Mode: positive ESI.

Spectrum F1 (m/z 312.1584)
strong (>30%): 112.0757 [C6H10NO+ (*C(=O)N1CCCCC1)] 169.0648 [C12H9O+] 227.0703 [C14H11O3+ (*C(=O)C=CC=CC=Cc1ccc2c(c1)OCO2)]
medium (5-30%): 69.0702 [C5H9+] 84.0808 [C5H10N+ tetrahydropyridinium (piperidine type)] 86.0965 [C5H12N+ (*N1CCCCC1)] 131.0490 [C9H7O+] 141.0697 [C11H9+] 161.0602 [C10H9O2+] 164.1068 [C10H14NO+ (*C=CC=CC(=O)N1CCCCC1)] 197.0597 [C13H9O2+] 199.0754 [C13H11O2+ (*C=CC=CC=Cc1ccc2c(c1)OCO2)] 228.0739 312.1585 [C19H22NO3+ precursor]
weak (<5%): 81.0700 84.9601 113.0790 142.9388 170.0683 187.0759 200.0771 248.9009 293.2101 294.2112
ID: [M+H]+ of C19H21NO3, probably Piperettine, O=C(C=CC=CC=Cc1ccc2c(c1)OCO2)N1CCCCC1. Likely class: Benzodioxoles. Retention time: 349 s.
Candidates for C19H21NO3 [M+H]+, with the chance of each: Piperettine, O=C(C=CC=CC=Cc1ccc2c(c1)OCO2)N1CCCCC1, p=0.72 | something else, p=0.28

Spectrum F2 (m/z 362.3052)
strong (>30%): 91.0542 [C7H7+] 362.3054 [C23H40NO2+ precursor]
medium (5-30%): 58.0656 [C3H8N+] 270.2409
weak (<5%): 93.0696 [C7H9+] 269.2552 314.2062 332.8876
ID: [M]+ of C23H40NO2; probably C[N+](C)(CCCCCCCCCCCCCC(=O)O)Cc1ccccc1 or a near isomer. Likely class: Benzene and substituted derivatives. Retention time: 300 s.
Candidates for C23H40NO2 [M]+, with the chance of each: C[N+](C)(CCCCCCCCCCCCCC(=O)O)Cc1ccccc1, p=0.76 | something else, p=0.24

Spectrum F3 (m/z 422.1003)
strong (>30%): 130.0651 [C9H8N+] 255.1494 286.0255 [C15H9ClNO3+] 318.0525 [C16H13ClNO4+]
medium (5-30%): 91.0539 [C7H7+] 215.8779 258.0321 [C14H9ClNO2+] 263.1917 287.0306 297.1574 401.1859 422.1009 [C20H21ClNO7+ precursor]
weak (<5%): 58.9960 60.9871
ID: [M+H]+ of C20H20ClNO7, probably O-Des[2-aminoethyl]-O-carboxymethyl dehydroamlodipine, CCOC(=O)c1c(COCC(=O)O)nc(C)c(C(=O)OC)c1-c1ccccc1Cl. Likely class: Benzene and substituted derivatives. Retention time: 288 s.
Candidates for C20H20ClNO7 [M+H]+, with the chance of each: O-Des[2-aminoethyl]-O-carboxymethyl dehydroamlodipine, CCOC(=O)c1c(COCC(=O)O)nc(C)c(C(=O)OC)c1-c1ccccc1Cl, p=0.81 | something else, p=0.19

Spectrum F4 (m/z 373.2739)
strong (>30%): 269.2666 337.2528 [C24H33O+] 355.2630 [C24H35O2+]
medium (5-30%): 55.0549 [C4H7+] 67.0546 [C5H7+] 81.0699 [C6H9+] 93.0704 [C7H9+] 95.0856 [C7H11+] 107.0853 [C8H11+] 109.1012 [C8H13+] 114.9089 119.0858 [C9H11+] 121.1013 [C9H13+] 135.1167 [C10H15+] 145.1013 [C11H13+] 159.1169 [C12H15+] 199.1487 [C15H19+] 227.1792 [C17H23+] 268.2634 309.0164 309.2572 [C23H33+] 354.3978 373.2704 [C24H37O3+ precursor]
weak (<5%): 104.9298 134.0708 213.1654
ID: [M+H-2H2O]+ of C24H40O5; probably cholic acid, CC(CCC(=O)O)C1CCC2C3C(O)CC4CC(O)CCC4(C)C3CC(O)C12C or a near isomer. Likely class: Steroids and steroid derivatives. Retention time: 333 s.
Candidates, with the chance of each: cholic acid, CC(CCC(=O)O)C1CCC2C3C(O)CC4CC(O)CCC4(C)C3CC(O)C12C as [M+H-2H2O]+, p=0.28 | 12alpha-hydroxy-3-oxo-5beta-cholan-24-oate, CC(CCC(=O)O)C1CCC2C3CCC4CC(=O)CCC4(C)C3CC(O)C12C as [M+H-H2O]+, p=0.10 | 3alpha,11beta,12beta-Trihydroxy-5beta-cholan-24-oic Acid, CC(CCC(=O)O)C1CCC2C3CCC4CC(O)CCC4(C)C3C(O)C(O)C12C as [M+H-2H2O]+, p=0.08 | 3alpha,12alpha,15alpha-Trihydroxy-5beta-cholan-24-oic Acid, CC(CCC(=O)O)C1CC(O)C2C3CCC4CC(O)CCC4(C)C3CC(O)C12C as [M+H-2H2O]+, p=0.06 | something else, p=0.48

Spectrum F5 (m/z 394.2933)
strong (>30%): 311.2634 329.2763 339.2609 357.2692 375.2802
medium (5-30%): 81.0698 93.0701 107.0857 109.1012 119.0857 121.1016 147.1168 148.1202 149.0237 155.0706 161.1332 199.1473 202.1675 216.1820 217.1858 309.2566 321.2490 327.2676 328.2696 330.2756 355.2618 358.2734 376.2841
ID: Fragments with one fitting formula: 161.1332 C12H17+, 155.0706 C8H11O3+, 147.1168 C11H15+, 121.1016 C9H13+, 119.0857 C9H11+, 109.1012 C8H13+, 107.0857 C8H11+, 93.0701 C7H9+, 81.0698 C6H9+. No formula scored well. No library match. Retention time: 315 s.

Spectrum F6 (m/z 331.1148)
strong (>30%): 149.0599 [C9H9O2+] 331.1157 [C16H20NaO6+ precursor]
weak (<5%): 93.0700 [C7H9+] 105.0327 [C7H5O+] 133.0649 [C9H9O+] 151.1110 [C10H15O+] 166.8746 177.0595 181.1014 [C14H13+] 316.2234
ID: Best ion formula, uncertain: C16H20NaO6+. Retention time: 269 s.

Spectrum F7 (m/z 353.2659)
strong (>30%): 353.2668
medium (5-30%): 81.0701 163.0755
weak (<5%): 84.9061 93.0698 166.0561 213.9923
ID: Best ion formula, uncertain: C19H38NaO4+. Retention time: 312 s.

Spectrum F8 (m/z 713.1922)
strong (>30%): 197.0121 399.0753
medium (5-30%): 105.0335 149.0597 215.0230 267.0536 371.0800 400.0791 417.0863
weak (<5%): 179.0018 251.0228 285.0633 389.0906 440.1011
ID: Tentative formulas, best first: C23H41N2O21S+, score 0.20; C32H41O14S2+, score 0.10. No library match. Retention time: 344 s.

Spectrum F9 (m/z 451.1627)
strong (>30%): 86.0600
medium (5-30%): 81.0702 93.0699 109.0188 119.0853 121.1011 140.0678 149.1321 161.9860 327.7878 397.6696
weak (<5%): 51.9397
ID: Fragments with one fitting formula: 149.1321 C11H17+, 121.1011 C9H13+, 119.0853 C9H11+, 93.0699 C7H9+, 86.0600 C4H8NO+, 81.0702 C6H9+. No formula scored well. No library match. Retention time: 311 s.

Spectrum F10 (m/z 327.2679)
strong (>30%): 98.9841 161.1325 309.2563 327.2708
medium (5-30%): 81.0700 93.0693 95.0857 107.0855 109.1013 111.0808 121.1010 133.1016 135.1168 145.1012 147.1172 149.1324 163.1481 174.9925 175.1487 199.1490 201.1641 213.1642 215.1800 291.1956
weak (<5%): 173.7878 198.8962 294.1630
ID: Losses from the precursor: H2O to 309.2563. Fragments with one fitting formula: 163.1481 C12H19+, 161.1325 C12H17+, 149.1324 C11H17+, 147.1172 C11H15+, 145.1012 C11H13+, 135.1168 C10H15+, 133.1016 C10H13+, 121.1010 C9H13+, 111.0808 C7H11O+, 109.1013 C8H13+, 107.0855 C8H11+, 95.0857 C7H11+, 93.0693 C7H9+, 81.0700 C6H9+. No formula scored well. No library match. Retention time: 315 s.

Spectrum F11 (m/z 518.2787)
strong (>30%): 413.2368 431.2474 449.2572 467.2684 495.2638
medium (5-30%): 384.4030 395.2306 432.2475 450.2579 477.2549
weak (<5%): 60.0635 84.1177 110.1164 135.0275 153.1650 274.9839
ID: Tentative formulas, best first: C34H36N3O2+, score 0.12. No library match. Retention time: 322 s.

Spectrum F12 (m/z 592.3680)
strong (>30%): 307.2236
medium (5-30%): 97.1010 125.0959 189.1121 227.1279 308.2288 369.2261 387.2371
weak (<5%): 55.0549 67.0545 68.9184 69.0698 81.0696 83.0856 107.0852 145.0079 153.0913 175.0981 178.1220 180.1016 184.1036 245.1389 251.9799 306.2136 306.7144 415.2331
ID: Composition C29H54NO11+; not identified further. A better scan would help confirm this. Much of the strong signal is not assigned to this ion. Retention time: 330 s.

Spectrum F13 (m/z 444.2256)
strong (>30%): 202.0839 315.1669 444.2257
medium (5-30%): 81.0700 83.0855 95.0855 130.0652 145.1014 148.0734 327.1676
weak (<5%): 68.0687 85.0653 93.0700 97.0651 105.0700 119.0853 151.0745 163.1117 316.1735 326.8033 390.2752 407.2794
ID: Fragments with one fitting formula: 145.1014 C11H13+, 130.0652 C9H8N+, 119.0853 C9H11+, 105.0700 C8H9+, 97.0651 C6H9O+, 95.0855 C7H11+, 85.0653 C5H9O+, 83.0855 C6H11+, 81.0700 C6H9+. Tentative formulas, best first: C18H38NO9S+, score 0.08. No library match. Retention time: 293 s.

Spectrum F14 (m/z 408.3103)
strong (>30%): 337.2520 [C24H33O+] 355.2633 [C24H35O2+] 373.2753 [C24H37O3+]
medium (5-30%): 81.0700 [C6H9+] 201.1476 [C11H21O3+] 319.2403 [C24H31+] 356.2661 374.2799 408.3108 [C24H42NO4+ precursor]
weak (<5%): 57.0704 [C4H9+] 83.0849 [C6H11+] 107.0849 [C8H11+] 109.1011 [C8H13+] 147.1172 149.0594 [C9H9O2+] 149.0963 189.1127 [C9H17O4+] 197.1898 [C13H25O+] 213.1640 [C16H21+] 229.1595 230.9962
ID: [M+NH4]+ of C24H38O4; probably 7alpha-hydroxy-3-oxo-5beta-cholan-24-oate, CC(CCC(=O)O)C1CCC2C3C(O)CC4CC(=O)CCC4(C)C3CCC12C or a near isomer. Likely class: Steroids and steroid derivatives. Retention time: 346 s.
Candidates for C24H38O4 [M+NH4]+, with the chance of each: 12alpha-hydroxy-3-oxo-5beta-cholan-24-oate, CC(CCC(=O)O)C1CCC2C3CCC4CC(=O)CCC4(C)C3CC(O)C12C, p=0.28 | 7alpha-hydroxy-3-oxo-5beta-cholan-24-oate, CC(CCC(=O)O)C1CCC2C3C(O)CC4CC(=O)CCC4(C)C3CCC12C, p=0.21 | CC(CCC(=O)O)C1CCC2C3CC(=O)C4CC(O)CCC4(C)C3CCC12C, p=0.03 | something else, p=0.48

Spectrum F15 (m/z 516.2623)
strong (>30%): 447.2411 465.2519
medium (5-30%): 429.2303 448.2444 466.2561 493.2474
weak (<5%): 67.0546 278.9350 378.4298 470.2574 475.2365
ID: Tentative formulas, best first: C25H42NO8S+, score 0.47. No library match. Retention time: 314 s.

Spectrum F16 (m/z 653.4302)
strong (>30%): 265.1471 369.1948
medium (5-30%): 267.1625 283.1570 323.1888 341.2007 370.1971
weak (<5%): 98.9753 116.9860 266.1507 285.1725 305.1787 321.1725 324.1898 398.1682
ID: Tentative formulas, best first: C35H62N2O7P+, score 0.14. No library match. Retention time: 332 s.

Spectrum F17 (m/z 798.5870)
strong (>30%): 309.2565 [C23H33+] 355.2636 [C24H35O2+] 373.2737 [C24H37O3+] 391.2843 [C24H39O4+]
medium (5-30%): 145.1015 [C11H13+] 337.2528 [C24H33O+] 374.2770 392.2881
weak (<5%): 70.9304 100.8847 135.1167 142.0476 149.1321 150.1827 175.8212 199.1462 215.1806 221.8608 229.1599 245.1532 296.1915 319.2416 355.2239 356.2661 362.9294 603.8386 628.4553 734.8138
ID: [2M+NH4]+ of C24H38O4; probably 12-Ketolithocholic acid, CC(CCC(=O)O)C1CCC2C3CCC4CC(O)CCC4(C)C3CC(=O)C12C or a near isomer. This ion alone may not settle the call. Retention time: 325 s.

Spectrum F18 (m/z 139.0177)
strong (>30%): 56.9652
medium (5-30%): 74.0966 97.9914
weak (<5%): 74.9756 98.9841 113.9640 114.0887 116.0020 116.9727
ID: Reads as inorganic or metal-containing ion. Retention time: 283 s.

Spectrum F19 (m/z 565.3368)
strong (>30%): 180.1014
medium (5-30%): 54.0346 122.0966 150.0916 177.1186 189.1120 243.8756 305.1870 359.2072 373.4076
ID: Fragments with one fitting formula: 150.0916 C9H12NO+, 122.0966 C8H12N+, 54.0346 C3H4N+. No formula scored well. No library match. Retention time: 306 s.

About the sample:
Organism or sample type: Homo sapiens
Acquired on: Q Exactive
This injection: material: feces; method: C18 RP-UHPLC Q Exactive positive; dose: 20 mg feces; dilution factor: DF10
Study: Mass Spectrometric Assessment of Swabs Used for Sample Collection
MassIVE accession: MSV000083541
